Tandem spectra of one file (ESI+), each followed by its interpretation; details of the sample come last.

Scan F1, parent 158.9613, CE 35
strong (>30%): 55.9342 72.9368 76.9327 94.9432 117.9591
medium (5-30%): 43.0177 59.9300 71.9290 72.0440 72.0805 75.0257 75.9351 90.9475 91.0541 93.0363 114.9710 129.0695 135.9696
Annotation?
Reads as iron adduct ion (FeC3H5NO3+). This scan alone may not settle the call. RT 8.6 min.

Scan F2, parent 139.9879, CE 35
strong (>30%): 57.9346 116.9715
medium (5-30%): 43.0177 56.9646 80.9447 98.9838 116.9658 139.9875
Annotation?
Reads as inorganic or metal-containing ion. RT 8.6 min.

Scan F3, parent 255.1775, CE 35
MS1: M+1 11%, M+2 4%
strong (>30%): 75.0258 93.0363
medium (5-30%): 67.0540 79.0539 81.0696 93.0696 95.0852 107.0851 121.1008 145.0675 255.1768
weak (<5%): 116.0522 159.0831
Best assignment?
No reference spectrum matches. Candidate ion formulas, none certain: C15H27OS+ (96% of fragment height). Under C15H27OS+: assigned ions: 159.0831 C8H15OS+, 145.0675 C7H13OS+, 121.1008 C9H13+, 107.0851 C8H11+, 95.0852 C7H11+, 93.0696 C7H9+, 93.0363 C3H9OS+, 81.0696 C6H9+, 79.0539 C6H7+, 75.0258 C3H7S+, 67.0540 C5H7+. RT 8.6 min.

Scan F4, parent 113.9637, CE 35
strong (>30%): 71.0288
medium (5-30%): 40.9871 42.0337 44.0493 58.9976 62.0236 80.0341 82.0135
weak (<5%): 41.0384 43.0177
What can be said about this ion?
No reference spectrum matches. Formula: undetermined. RT 8.6 min.

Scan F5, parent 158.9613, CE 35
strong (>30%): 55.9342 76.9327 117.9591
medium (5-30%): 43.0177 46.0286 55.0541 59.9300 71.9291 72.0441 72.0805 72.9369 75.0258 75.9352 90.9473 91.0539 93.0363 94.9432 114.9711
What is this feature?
Reads as iron adduct ion (FeC3H5NO3+). This scan alone may not settle the call. RT 8.6 min.

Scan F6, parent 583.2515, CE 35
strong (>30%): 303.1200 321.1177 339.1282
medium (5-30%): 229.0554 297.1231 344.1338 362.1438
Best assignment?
Tentatively 3-(4-carboxy-4-methylpentoxy)-4-methylbenzoic acid, Cc1ccc(C(=O)O)cc1OCCCC(C)(C)C(=O)O (C15H20O5, [2M+Na]+). Likely class: Benzene and substituted derivatives. This ion alone may not settle the call. The spectrum may be mixed. RT 8.6 min.
Peak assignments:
229.0554 C6H13O9+
303.1200 C15H20NaO5+
321.1177 C13H21O9+
339.1282 C13H23O10+

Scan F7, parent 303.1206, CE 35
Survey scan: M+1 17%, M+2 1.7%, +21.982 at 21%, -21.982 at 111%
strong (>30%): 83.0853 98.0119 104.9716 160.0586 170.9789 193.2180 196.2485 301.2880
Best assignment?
Ion formula C15H20NaO5+; adduct and structure open. This ion alone may not settle the call. Much of the strong signal is not assigned to this ion. RT 8.6 min.

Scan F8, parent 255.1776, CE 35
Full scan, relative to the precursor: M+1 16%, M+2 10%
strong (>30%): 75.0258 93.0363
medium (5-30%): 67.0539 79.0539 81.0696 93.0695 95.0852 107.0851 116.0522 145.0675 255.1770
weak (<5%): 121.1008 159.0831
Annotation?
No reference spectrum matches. Candidate ion formulas, none certain: C15H27OS+ (96% of fragment height). Under C15H27OS+: fragments: 159.0831 C8H15OS+, 145.0675 C7H13OS+, 121.1008 C9H13+, 107.0851 C8H11+, 95.0852 C7H11+, 93.0695 C7H9+, 93.0363 C3H9OS+, 81.0696 C6H9+, 79.0539 C6H7+, 75.0258 C3H7S+, 67.0539 C5H7+. RT 8.6 min.

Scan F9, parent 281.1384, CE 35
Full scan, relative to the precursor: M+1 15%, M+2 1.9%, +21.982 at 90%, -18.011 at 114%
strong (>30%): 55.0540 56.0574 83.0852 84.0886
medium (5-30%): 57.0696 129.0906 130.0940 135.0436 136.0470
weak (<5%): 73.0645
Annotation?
[M+H]+ of C15H20O5; a weak lead is 3-(4-carboxy-4-methylpentoxy)-4-methylbenzoic acid, Cc1ccc(C(=O)O)cc1OCCCC(C)(C)C(=O)O or something close to it. Likely class: Benzene and substituted derivatives. RT 8.6 min.
Ranked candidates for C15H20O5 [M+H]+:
0.38 3-(4-carboxy-4-methylpentoxy)-4-methylbenzoic acid, Cc1ccc(C(=O)O)cc1OCCCC(C)(C)C(=O)O
0.62 other
Peak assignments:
55.0540 C4H7+
57.0696 C4H9+
73.0645 C4H9O+
83.0852 C6H11+ (C9H10O5 lost)
129.0906 C7H13O2+ (C8H8O3 lost)
135.0436 C8H7O2+ (C7H14O3 lost)

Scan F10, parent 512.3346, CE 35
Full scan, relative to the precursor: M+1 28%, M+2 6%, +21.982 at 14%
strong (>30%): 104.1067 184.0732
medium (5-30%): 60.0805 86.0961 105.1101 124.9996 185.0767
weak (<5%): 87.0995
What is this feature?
Tentatively the lipid LPC 16:0;O (C24H50NO8P, [M+H]+). RT 8.7 min.
Peak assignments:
60.0805 C3H10N+
86.0961 C5H12N+
104.1067 C5H14NO+
124.9996 C2H6O4P+
184.0732 C5H15NO4P+

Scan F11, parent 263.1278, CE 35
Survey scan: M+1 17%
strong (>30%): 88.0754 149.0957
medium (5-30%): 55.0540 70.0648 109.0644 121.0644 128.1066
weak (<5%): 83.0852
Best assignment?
Ion formula probably C15H19O4+. RT 8.7 min.
Peak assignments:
55.0540 C4H7+
83.0852 C6H11+ (C9H8O4 lost)
109.0644 C7H9O+ (C8H10O3 lost)
121.0644 C8H9O+ (C7H10O3 lost)
149.0957 C10H13O+ (C5H6O3 lost)

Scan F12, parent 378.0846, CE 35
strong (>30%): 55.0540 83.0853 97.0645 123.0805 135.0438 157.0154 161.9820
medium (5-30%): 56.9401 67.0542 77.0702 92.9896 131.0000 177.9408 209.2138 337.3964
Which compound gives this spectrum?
Ion formula probably C13H17N5NaO5S+. This ion alone may not settle the call. RT 8.7 min.
Peak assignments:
55.0540 C4H7+
67.0542 C5H7+
77.0702 C2H9N2O+
83.0853 C6H11+
97.0645 C6H9O+
123.0805 C8H11O+
135.0438 C8H7O2+
161.9820 C2H5NNaO4S+

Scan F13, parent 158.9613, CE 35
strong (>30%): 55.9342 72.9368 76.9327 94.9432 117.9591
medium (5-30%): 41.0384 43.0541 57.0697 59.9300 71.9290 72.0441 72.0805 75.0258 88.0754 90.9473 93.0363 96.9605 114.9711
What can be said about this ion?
Reads as inorganic or metal-containing ion. This scan alone may not settle the call. RT 8.7 min.

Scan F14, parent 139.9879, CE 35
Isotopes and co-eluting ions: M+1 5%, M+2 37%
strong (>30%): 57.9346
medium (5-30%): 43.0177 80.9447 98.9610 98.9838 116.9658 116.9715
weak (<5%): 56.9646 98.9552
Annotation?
Reads as inorganic or metal-containing ion. RT 8.7 min.

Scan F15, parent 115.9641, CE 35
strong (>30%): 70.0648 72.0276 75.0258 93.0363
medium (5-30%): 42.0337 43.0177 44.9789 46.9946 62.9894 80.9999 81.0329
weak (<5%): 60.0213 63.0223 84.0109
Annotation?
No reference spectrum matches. Formula: undetermined. RT 8.7 min.

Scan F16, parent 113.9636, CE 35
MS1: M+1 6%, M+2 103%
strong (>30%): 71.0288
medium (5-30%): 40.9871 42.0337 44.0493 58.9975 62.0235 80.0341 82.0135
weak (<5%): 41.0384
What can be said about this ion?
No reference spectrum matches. Formula: undetermined. RT 8.7 min.

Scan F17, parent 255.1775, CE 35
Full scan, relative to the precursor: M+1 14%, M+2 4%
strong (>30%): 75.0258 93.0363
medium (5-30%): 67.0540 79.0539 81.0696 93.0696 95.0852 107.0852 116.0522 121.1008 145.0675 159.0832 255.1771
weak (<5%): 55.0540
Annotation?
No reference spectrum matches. Candidate ion formulas, none certain: C15H27OS+ (93% of fragment height). Under C15H27OS+: peaks explained: 159.0832 C8H15OS+, 145.0675 C7H13OS+, 121.1008 C9H13+, 107.0852 C8H11+, 95.0852 C7H11+, 93.0696 C7H9+, 93.0363 C3H9OS+, 81.0696 C6H9+, 79.0539 C6H7+, 75.0258 C3H7S+, 67.0540 C5H7+, 55.0540 C4H7+. RT 8.7 min.

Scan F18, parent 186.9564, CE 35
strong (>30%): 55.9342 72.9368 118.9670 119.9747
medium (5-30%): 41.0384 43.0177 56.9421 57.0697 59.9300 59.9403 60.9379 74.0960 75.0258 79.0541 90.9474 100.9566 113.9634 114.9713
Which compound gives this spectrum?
Reads as inorganic or metal-containing ion. RT 8.7 min.

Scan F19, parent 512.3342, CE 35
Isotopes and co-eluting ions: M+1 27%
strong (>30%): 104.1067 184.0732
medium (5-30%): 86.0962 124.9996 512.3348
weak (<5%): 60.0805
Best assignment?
Tentatively the lipid LPC 16:0;O (C24H50NO8P, [M+H]+). RT 8.7 min.
Peak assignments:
60.0805 C3H10N+
86.0962 C5H12N+
104.1067 C5H14NO+
124.9996 C2H6O4P+
184.0732 C5H15NO4P+
512.3348 C24H51NO8P+ precursor

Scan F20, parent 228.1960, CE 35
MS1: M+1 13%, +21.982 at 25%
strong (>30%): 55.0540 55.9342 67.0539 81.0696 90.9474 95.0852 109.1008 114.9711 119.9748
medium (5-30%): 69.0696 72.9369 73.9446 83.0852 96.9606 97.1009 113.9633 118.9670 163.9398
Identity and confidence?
Ion formula probably C13H26NO2+. Much of the strong signal is not assigned to this ion. RT 8.7 min.

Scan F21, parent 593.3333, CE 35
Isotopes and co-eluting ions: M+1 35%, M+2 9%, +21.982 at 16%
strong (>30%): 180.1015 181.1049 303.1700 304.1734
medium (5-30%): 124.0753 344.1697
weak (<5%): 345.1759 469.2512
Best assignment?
Tentatively Urobilinogen, CCC1=C(C)C(Cc2[nH]c(Cc3[nH]c(CC4NC(=O)C(C)=C4CC)c(C)c3CCC(=O)O)c(CCC(=O)O)c2C)NC1=O (C33H44N4O6, [M+H]+). Likely class: Tetrapyrroles and derivatives. RT 8.7 min.
Ranked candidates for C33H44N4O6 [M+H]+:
0.64 Urobilinogen, CCC1=C(C)C(Cc2[nH]c(Cc3[nH]c(CC4NC(=O)C(C)=C4CC)c(C)c3CCC(=O)O)c(CCC(=O)O)c2C)NC1=O
0.06 CCC1=C(C)C(Cc2[nH]c(Cc3[nH]c(CC4NC(=O)C(CC)=C4C)c(C)c3CCC(=O)O)c(CCC(=O)O)c2C)NC1=O
0.30 other
Peak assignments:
124.0753 C7H10NO+
180.1015 C10H14NO2+
303.1700 C17H23N2O3+
345.1759 C14H25N4O6+

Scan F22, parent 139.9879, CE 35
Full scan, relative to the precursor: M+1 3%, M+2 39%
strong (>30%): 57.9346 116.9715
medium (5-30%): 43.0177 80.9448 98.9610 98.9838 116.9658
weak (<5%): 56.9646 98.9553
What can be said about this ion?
Reads as inorganic or metal-containing ion. RT 8.7 min.

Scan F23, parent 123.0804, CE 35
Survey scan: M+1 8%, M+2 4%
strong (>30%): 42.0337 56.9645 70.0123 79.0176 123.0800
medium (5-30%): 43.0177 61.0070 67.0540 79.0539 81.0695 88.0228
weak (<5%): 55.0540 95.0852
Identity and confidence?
C8H11O+; most likely C8H10O as [M+H]+. No structure assigned. Much of the strong signal is not assigned to this ion. RT 8.8 min.

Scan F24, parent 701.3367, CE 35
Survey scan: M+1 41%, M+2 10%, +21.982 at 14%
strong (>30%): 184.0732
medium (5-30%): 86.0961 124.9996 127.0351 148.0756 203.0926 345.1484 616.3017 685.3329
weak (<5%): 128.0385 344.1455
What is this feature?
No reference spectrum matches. Formula: undetermined. Low-mass fragments fit 86.0961 C5H12N+. RT 8.8 min.

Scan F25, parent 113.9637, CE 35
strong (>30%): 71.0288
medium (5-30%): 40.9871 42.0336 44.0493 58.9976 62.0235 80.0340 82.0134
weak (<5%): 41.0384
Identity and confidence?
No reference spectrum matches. Formula: undetermined. RT 8.8 min.

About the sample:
Species: Homo sapiens
MS platform: Thermo Orbitrap Fusion Lumos Tribrid
Material: bone marrow serum
Time: day 28 after CAR T infusion
Method: reversed-phase positive
Clinical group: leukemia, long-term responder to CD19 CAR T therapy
Treatment: CD19 CAR T cell therapy
Sample: sample source: Bone marrow serum
Title: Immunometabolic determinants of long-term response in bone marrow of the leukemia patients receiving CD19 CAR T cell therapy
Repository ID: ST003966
